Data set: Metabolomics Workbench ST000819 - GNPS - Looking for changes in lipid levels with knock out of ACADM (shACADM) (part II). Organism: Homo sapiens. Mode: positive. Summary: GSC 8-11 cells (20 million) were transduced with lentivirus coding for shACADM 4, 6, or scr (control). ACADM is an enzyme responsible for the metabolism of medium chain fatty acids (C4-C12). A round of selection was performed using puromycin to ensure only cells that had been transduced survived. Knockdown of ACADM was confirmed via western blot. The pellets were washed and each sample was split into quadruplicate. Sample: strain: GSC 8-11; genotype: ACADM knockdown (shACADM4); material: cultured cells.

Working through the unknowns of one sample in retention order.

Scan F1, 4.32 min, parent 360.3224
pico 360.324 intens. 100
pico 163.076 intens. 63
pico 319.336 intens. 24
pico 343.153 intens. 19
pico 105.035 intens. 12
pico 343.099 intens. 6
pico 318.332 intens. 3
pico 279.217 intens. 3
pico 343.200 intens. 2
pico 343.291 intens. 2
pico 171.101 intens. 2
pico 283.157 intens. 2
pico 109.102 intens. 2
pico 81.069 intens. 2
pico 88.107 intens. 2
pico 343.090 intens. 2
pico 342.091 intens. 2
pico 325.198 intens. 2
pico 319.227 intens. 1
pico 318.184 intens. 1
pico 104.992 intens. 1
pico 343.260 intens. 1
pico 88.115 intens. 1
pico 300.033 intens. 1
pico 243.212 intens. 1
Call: The ion is C22H43NNaO+. Another ion of the same compound would help confirm this.

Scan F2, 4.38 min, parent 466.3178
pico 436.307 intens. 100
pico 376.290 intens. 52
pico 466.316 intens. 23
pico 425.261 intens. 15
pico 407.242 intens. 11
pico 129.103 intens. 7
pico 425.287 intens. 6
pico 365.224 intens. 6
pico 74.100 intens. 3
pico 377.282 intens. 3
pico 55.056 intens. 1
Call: Losses from the precursor: CH2O to 436.307. By mass alone: 129.103 C6H13N2O+.

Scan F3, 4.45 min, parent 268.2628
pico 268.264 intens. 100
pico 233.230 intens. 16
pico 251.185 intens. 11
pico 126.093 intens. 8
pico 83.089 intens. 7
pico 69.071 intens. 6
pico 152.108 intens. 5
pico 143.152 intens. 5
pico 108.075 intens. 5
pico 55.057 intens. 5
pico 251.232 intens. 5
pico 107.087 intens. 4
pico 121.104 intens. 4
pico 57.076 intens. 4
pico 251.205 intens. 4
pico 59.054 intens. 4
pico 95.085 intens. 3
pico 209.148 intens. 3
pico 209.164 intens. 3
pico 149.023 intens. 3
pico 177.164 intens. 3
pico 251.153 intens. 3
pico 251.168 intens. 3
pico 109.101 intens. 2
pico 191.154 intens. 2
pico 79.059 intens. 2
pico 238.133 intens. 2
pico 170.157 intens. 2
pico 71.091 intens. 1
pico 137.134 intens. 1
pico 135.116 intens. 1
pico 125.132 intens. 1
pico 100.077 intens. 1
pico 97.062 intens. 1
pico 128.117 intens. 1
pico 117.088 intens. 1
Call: Ion formula probably C17H34NO+.

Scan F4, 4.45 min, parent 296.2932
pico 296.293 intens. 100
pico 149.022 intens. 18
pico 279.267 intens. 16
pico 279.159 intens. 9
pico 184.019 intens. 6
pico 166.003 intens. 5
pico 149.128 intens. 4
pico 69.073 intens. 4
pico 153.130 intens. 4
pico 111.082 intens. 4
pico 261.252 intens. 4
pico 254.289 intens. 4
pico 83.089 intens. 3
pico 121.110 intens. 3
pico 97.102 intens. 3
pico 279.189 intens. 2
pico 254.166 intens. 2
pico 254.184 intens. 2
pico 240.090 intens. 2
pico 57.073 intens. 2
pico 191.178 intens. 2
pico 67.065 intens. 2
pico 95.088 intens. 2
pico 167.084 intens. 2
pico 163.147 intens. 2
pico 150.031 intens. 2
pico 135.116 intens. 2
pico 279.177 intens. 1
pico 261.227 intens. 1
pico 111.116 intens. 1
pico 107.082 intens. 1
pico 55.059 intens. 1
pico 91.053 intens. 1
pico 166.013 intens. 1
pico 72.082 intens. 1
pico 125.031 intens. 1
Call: Ion formula probably C19H38NO+.

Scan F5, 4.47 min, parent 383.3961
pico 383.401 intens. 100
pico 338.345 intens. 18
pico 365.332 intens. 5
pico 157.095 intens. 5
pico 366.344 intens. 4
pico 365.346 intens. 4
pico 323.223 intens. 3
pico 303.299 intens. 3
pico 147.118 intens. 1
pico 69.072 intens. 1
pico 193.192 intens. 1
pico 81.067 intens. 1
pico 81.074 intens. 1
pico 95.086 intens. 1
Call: Ion formula probably C24H51N2O+. A better scan would help confirm this.

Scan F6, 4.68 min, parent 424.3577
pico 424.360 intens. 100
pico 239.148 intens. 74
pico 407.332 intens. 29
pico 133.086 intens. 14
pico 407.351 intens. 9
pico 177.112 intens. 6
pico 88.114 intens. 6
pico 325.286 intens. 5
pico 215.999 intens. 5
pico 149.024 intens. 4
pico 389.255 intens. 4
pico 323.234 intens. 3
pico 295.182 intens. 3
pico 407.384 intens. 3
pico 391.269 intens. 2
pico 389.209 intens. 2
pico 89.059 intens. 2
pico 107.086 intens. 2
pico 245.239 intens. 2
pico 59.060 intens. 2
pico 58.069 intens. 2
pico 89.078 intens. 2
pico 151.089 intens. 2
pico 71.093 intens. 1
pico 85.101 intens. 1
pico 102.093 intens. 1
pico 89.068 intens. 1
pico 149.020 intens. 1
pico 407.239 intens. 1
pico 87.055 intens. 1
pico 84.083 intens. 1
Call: Losses from the precursor: NH3 to 407.332. Candidate ion formulas, none certain: C26H50NOS+ (31% of fragment height).

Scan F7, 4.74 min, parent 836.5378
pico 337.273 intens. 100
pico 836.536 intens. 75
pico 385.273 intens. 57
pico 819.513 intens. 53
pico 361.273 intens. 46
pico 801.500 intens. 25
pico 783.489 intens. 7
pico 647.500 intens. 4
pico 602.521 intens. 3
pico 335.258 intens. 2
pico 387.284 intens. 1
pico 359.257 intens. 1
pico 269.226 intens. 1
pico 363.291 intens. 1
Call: Losses from the precursor: NH3 to 819.513, H2O + NH3 to 801.500.

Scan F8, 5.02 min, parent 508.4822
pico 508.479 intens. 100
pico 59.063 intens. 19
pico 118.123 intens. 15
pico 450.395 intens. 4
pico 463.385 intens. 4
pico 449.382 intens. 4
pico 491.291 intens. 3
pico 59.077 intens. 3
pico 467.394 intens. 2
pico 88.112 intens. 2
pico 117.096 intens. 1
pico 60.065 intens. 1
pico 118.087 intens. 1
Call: By mass alone: 118.123 C6H16NO+, 88.112 C5H14N+.

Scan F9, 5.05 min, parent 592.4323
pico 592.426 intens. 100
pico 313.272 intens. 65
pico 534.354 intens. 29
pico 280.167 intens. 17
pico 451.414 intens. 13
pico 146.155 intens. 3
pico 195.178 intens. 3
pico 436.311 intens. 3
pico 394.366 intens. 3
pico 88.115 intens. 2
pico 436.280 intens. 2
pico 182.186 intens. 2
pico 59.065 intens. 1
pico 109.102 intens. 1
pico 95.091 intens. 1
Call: Losses from the precursor: C2H8NO4P to 451.414. Candidate ion formulas, none certain: C31H63NO7P+ (68% of fragment height); C38H58NO4+ (64% of fragment height). The first would be C31H62NO7P as [M+H]+. If C31H63NO7P+: main product ions: 534.354 C27H53NO7P+, 451.414 C29H55O3+, 313.272 C19H37O3+, 280.167 C12H27NO4P+.

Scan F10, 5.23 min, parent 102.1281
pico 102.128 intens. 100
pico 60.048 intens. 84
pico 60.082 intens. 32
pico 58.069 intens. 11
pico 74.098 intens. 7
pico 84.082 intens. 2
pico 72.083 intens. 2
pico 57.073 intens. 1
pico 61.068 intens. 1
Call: Ion formula probably C6H16N+.

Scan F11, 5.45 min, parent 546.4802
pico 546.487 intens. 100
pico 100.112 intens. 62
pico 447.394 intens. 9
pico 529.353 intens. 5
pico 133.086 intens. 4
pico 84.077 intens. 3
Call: By mass alone: 133.086 C6H13O3+, 100.112 C6H14N+.

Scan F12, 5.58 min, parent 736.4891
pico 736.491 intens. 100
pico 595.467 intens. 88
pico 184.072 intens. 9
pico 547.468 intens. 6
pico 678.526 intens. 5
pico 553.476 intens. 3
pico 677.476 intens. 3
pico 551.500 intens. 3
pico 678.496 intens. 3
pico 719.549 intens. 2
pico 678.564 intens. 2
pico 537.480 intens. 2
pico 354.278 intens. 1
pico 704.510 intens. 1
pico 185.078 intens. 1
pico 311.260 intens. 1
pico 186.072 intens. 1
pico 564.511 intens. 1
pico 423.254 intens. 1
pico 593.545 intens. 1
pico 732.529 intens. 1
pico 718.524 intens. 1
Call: The ion is C41H71NO8P+.

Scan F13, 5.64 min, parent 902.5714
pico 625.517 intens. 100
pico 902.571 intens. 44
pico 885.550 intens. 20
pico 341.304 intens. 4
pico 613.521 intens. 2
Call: Ion formula probably C45H86NNaO13P+. Another ion of the same compound would help confirm this. Estimated probability 0.60.
Peaks:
  885.550 C45H83NaO13P+ (loss of NH3)
  902.571 precursor

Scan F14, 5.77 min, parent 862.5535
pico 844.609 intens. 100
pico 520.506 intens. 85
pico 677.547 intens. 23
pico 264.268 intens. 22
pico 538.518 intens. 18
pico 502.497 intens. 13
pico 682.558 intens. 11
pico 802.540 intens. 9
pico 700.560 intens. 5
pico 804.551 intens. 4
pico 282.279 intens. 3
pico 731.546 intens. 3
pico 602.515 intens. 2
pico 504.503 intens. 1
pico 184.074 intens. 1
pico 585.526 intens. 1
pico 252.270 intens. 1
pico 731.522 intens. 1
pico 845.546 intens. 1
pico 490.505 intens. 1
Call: The ion is C48H81NO10P+. Likely class: Glycerophospholipids. Estimated probability 0.91.
Peaks:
  264.268 C18H34N+
  502.497 C34H64NO+
  520.506 C34H66NO2+
  538.518 C34H68NO3+
  802.540 C46H77NO8P+ (loss of C2H4O2)

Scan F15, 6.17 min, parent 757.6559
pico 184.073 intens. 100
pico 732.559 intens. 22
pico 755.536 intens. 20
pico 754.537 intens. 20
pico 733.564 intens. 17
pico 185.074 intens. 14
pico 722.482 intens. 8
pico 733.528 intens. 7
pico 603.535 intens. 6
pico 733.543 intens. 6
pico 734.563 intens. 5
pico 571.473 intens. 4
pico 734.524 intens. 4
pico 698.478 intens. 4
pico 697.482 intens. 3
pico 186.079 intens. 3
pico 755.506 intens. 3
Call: Probably SM 39:0;O2, C44H91N2O6P, as [M+H-H2O]+. Estimated probability 0.71.
Peaks:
  184.073 C5H15NO4P+
